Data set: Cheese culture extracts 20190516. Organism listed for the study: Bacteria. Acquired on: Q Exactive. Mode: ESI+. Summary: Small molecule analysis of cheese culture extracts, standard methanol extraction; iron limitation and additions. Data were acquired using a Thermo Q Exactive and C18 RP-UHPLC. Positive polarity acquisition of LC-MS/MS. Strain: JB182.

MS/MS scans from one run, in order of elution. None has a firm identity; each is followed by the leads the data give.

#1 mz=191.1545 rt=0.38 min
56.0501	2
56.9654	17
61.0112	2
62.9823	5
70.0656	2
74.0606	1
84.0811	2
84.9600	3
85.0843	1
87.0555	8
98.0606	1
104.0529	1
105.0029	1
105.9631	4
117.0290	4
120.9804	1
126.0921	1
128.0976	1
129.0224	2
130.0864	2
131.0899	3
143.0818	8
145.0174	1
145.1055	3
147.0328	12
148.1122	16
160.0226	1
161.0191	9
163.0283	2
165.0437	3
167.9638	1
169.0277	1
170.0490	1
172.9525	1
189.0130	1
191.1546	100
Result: Ion formula probably C12H19N2+. A better scan would help confirm this.

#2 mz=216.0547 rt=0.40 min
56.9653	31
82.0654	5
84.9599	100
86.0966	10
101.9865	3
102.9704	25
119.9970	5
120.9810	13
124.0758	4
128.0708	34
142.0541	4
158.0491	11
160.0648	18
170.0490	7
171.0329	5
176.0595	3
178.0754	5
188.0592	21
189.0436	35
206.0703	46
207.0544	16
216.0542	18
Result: Likely calcium adduct ion: CaC7H14NO4+.

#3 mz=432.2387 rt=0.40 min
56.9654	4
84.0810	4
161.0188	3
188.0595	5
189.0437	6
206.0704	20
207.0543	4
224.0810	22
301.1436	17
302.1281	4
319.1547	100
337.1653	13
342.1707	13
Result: Likely formula C24H30O6 ([M+NH4]+, ion C24H34NO6+). A better scan would help confirm this.

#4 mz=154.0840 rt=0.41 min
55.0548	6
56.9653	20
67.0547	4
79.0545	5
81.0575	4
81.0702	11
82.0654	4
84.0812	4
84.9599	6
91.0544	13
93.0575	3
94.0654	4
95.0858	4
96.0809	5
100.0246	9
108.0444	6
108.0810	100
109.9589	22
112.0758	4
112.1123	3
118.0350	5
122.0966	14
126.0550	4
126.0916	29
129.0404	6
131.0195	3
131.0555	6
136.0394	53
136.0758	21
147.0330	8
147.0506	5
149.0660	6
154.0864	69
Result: Assigned ions: 136.0758 C8H10NO+, 126.0916 C7H12NO+, 108.0810 C7H10N+, 91.0544 C7H7+, 81.0702 C6H9+, 55.0548 C4H7+. Likely formula C8H11NO2 ([M+H]+, ion C8H12NO2+).

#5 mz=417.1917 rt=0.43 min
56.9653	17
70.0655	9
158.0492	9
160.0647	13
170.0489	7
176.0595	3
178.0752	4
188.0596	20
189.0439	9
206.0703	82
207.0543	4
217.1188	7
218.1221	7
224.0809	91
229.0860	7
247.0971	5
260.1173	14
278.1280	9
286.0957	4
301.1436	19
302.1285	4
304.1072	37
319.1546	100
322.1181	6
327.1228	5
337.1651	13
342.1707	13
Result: Likely metal adduct ion.

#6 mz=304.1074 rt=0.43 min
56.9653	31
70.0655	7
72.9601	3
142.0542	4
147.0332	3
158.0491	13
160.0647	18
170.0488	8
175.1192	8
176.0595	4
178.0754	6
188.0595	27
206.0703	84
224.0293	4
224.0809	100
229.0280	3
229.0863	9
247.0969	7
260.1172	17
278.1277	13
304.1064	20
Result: Likely calcium adduct ion: CaC11H22NO6+.

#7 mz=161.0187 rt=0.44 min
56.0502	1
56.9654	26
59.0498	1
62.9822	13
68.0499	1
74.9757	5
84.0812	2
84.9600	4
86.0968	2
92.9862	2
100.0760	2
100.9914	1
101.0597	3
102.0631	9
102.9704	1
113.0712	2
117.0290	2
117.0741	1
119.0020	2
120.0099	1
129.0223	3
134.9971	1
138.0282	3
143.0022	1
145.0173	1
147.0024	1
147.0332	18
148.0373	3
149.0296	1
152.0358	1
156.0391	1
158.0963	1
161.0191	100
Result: Formula: undetermined. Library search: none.

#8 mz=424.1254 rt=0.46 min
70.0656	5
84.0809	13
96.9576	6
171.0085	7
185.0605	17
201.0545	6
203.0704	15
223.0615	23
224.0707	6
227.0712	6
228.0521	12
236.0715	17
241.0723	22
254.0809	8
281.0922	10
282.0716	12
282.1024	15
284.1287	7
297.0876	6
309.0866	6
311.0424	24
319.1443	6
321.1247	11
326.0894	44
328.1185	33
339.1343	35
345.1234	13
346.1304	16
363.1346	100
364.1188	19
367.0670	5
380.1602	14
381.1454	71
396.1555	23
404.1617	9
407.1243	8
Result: Low-mass fragments fit 84.0809 C5H10N+, 70.0656 C4H8N+. Formula: undetermined. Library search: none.
